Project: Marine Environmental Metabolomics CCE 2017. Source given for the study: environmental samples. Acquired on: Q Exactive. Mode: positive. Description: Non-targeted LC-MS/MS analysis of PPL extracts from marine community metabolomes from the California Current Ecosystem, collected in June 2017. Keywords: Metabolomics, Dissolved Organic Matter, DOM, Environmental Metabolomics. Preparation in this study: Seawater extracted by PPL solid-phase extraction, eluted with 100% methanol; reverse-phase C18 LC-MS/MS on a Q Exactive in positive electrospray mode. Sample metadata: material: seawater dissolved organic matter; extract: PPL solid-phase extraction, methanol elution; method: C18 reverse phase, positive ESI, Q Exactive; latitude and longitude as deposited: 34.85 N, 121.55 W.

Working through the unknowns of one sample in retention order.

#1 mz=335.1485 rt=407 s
335.147 999 precursor
317.175 435
289.143 341 C17H21O4+ (loss of CH2O2)
317.138 340 C18H21O5+ (loss of H2O)
271.169 314
173.133 313 C13H17+
243.137 293 C16H19O2+ (loss of C2H4O4)
229.123 285 C15H17O2+
215.108 278 C14H15O2+
187.112 253 C13H15O+
201.127 243 C14H17O+
275.128 236 C16H19O4+ (loss of C2H4O2)
173.096 234 C12H13O+
289.180 234
299.164 209
145.101 200
257.116 191
271.134 191 C17H19O3+ (loss of CH2O2 + H2O)
119.085 189 C9H11+
215.143 186 C15H19O+
171.116 175 C13H15+
199.112 174 C14H15O+
107.086 172 C8H11+
161.097 169 C11H13O+
159.117 164 C12H15+
229.158 157 C16H21O+
257.153 156 C17H21O2+ (loss of CH2O4)
211.148 156 C16H19+
Annotation: Ion formula C18H23O6+; adduct and structure open. Estimated probability 0.99.

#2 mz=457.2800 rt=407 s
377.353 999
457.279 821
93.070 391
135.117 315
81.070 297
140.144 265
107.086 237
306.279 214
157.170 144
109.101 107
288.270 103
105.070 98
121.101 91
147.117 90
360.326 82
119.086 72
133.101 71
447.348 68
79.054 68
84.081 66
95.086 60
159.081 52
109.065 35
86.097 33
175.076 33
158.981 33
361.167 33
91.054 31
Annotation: Low-mass fragments fit 157.170 C9H21N2+, 147.117 C11H15+, 140.144 C9H18N+, 135.117 C10H15+, 133.101 C10H13+, 121.101 C9H13+, 119.086 C9H11+, 109.101 C8H13+, 107.086 C8H11+, 105.070 C8H9+, 95.086 C7H11+, 93.070 C7H9+, 84.081 C5H10N+, 81.070 C6H9+, 79.054 C6H7+.

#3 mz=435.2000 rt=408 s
417.198 999
403.139 817
297.149 774 C19H21O3+
109.065 739 C7H9O+
311.128 726
339.159 673 C21H23O4+ (loss of C2H8O4)
417.151 671
329.139 668 C19H21O5+
325.142 661 C20H21O4+
227.107 655 C15H15O2+
283.134 653 C18H19O3+
357.171 652 C21H25O5+ (loss of C2H6O3)
311.165 640 C20H23O3+
81.070 637 C6H9+
357.135 632 C20H21O6+ (loss of C3H10O2)
173.097 620 C12H13O+
135.081 618 C9H11O+
329.175 596 C20H25O4+
107.086 595 C8H11+
293.154 589 C20H21O2+
371.187 589
183.117 587 C14H15+
211.112 584 C15H15O+
161.096 571 C11H13O+
229.122 559 C15H17O2+
119.086 556 C9H11+
399.180 555 C23H27O6+ (loss of 2 H2O)
157.101 550
Annotation: Ion formula probably C23H31O8+. A better scan would help confirm this. Estimated probability 0.81.

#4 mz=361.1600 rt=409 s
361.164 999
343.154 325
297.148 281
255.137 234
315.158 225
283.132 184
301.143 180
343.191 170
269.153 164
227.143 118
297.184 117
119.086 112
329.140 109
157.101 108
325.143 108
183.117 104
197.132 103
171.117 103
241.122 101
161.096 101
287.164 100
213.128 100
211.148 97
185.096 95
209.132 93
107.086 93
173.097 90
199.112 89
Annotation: Low-mass fragments fit 171.117 C13H15+, 119.086 C9H11+, 107.086 C8H11+.

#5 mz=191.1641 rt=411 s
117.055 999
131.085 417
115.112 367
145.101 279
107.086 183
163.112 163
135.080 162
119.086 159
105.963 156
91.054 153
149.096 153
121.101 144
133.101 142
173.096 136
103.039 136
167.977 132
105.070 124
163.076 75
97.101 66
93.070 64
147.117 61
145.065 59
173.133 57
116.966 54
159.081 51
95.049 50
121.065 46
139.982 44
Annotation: Ion formula probably C10H23O3+. Some main peaks are unassigned, so the spectrum may be mixed.

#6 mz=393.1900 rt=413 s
393.192 999 precursor
375.183 822
315.122 694 C18H19O5+ (loss of C3H10O2)
315.158 641 C19H23O4+ (loss of C2H6O3)
357.171 641 C21H25O5+ (loss of 2 H2O)
329.174 617 C20H25O4+ (loss of CH2O2 + H2O)
269.153 582 C18H21O2+
297.148 568 C19H21O3+ (loss of C2H8O4)
241.123 562 C16H17O2+
255.138 553 C17H19O2+
227.107 515 C15H15O2+
283.133 508 C18H19O3+
183.117 476 C14H15+
343.156 462
157.101 461
375.138 453
287.128 449 C17H19O4+
211.112 441 C15H15O+
301.144 434 C18H21O4+ (loss of C3H8O3)
333.168 434
347.184 432
199.112 430 C14H15O+
255.102 426
347.151 426
119.086 420 C9H11+
343.119 418
269.118 408
297.112 399 C18H17O4+ (loss of C3H12O3)
Annotation: Ion formula probably C21H29O7+. Estimated probability 0.85.
Possible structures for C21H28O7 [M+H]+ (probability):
  COC1=C(C)C2CC(=O)OC3C(O)C4C(C)CC(O)C(=O)C4(C)C(C1=O)C23C, p=0.10
  Nothospondin, COC1=C(C)C2CC(=O)OC3CC4C(C)C(O)C(O)C(=O)C4(C)C(C1=O)C32C, p=0.08
  something else, p=0.82

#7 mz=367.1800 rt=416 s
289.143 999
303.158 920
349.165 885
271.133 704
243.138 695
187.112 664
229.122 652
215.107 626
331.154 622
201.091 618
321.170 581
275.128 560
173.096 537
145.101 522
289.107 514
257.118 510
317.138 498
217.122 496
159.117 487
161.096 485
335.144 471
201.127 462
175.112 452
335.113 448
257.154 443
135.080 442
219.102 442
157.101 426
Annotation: Reads as calcium adduct ion (CaC18H31O5+). Estimated probability 0.50.

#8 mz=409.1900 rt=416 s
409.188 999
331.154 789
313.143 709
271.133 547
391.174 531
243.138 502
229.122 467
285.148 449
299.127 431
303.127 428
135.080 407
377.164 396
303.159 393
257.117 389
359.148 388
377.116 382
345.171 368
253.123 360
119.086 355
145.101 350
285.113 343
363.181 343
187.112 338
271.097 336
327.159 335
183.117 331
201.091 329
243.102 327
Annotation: Reads as calcium adduct ion (CaC17H36NO5Cl+). Estimated probability 0.80.

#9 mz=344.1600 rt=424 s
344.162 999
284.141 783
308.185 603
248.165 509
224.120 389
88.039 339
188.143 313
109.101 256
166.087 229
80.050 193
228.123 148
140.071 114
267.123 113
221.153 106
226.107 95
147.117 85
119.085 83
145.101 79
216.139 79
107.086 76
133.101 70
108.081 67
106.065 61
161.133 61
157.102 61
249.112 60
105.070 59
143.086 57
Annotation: Low-mass fragments fit 166.087 C9H12NO2+, 161.133 C12H17+, 147.117 C11H15+, 143.086 C11H11+, 140.071 C7H10NO2+, 133.101 C10H13+, 119.085 C9H11+, 109.101 C8H13+, 108.081 C7H10N+, 107.086 C8H11+, 106.065 C7H8N+, 105.070 C8H9+, 88.039 C3H6NO2+, 80.050 C5H6N+.

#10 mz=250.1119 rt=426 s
182.050 999 C6H8N5S+ (loss of C5H8)
250.112 553 precursor
194.050 146 C7H8N5S+ (loss of C4H8)
134.046 41 C5H4N5+
165.023 26
Annotation: [M+H]+ of C11H15N5S; best candidate, uncertain: N-(3-methylbut-2-enyl)-2-methylsulfanyl-7H-purin-6-amine, CSc1nc(NCC=C(C)C)c2[nH]cnc2n1. Estimated probability 0.61.
Possible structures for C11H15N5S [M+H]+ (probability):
  N-(3-methylbut-2-enyl)-2-methylsulfanyl-7H-purin-6-amine, CSc1nc(NCC=C(C)C)c2[nH]cnc2n1, p=0.61
  something else, p=0.39

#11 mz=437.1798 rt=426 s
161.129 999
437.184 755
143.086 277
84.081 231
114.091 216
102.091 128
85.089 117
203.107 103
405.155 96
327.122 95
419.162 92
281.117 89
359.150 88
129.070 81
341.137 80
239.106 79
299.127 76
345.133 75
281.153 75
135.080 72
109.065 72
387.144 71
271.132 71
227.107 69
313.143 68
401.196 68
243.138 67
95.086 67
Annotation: Low-mass fragments fit 161.129 C7H17N2O2+, 143.086 C11H11+, 135.080 C9H11O+, 129.070 C10H9+, 114.091 C6H12NO+, 109.065 C7H9O+, 102.091 C5H12NO+, 95.086 C7H11+, 84.081 C5H10N+. Possible markers: 84.081 (lysine or pipecolate immonium).

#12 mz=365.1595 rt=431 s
365.158 999 precursor
347.186 306
301.180 287
241.122 280 C16H17O2+
287.127 274 C17H19O4+ (loss of C2H6O3)
245.117 255 C15H17O3+
199.112 238 C14H15O+
287.164 234 C18H23O3+ (loss of CH2O4)
227.107 225 C15H15O2+
217.123 225 C14H17O2+
305.138 220 C17H21O5+ (loss of C2H4O2)
333.131 219
171.117 211 C13H15+
329.175 210
347.149 209 C19H23O6+ (loss of H2O)
157.101 209
259.133 205 C16H19O3+
301.144 195 C18H21O4+ (loss of CH2O2 + H2O)
173.096 188 C12H13O+
269.153 183 C18H21O2+ (loss of CH4O5)
145.102 180
273.114 180
283.169 177
319.187 176
187.112 175 C13H15O+
185.096 175 C13H13O+
203.107 172 C13H15O2+
305.175 171
Annotation: Ion C19H25O7+, likely [M+H]+ of C19H24O7; structure open. Estimated probability 0.84.

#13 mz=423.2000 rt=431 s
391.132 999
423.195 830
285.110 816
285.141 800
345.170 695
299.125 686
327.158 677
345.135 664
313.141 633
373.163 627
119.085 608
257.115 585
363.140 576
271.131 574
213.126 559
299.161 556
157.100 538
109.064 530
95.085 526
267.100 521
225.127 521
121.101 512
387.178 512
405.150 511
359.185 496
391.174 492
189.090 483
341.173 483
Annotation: Ion formula probably C22H31O8+. Another ion of the same compound would help confirm this.

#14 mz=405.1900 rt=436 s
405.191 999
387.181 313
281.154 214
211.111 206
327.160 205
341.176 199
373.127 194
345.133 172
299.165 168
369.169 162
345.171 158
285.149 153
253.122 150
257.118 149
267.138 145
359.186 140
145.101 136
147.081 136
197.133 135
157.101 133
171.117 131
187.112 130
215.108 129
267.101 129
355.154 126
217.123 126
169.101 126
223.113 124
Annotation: Precursor loses 2 H2O to 369.169. Low-mass fragments fit 171.117 C13H15+, 169.101 C13H13+.

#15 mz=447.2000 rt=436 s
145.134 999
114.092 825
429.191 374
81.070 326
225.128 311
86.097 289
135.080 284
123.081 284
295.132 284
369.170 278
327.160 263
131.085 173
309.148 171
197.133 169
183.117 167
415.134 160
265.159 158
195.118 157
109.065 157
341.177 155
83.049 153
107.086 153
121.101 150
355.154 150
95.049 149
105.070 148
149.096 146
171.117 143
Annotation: Precursor loses H2O to 429.191. Low-mass fragments fit 171.117 C13H15+, 149.096 C10H13O+, 145.134 C7H17N2O+, 135.080 C9H11O+, 131.085 C10H11+, 123.081 C8H11O+, 121.101 C9H13+, 114.092 C6H12NO+, 109.065 C7H9O+, 107.086 C8H11+, 105.070 C8H9+, 95.049 C6H7O+, 86.097 C5H12N+, 83.049 C5H7O+, 81.070 C6H9+. Possible markers: 86.097 (leucine or isoleucine immonium). Formula candidates: C23H28N4NaO4+ 0.16.
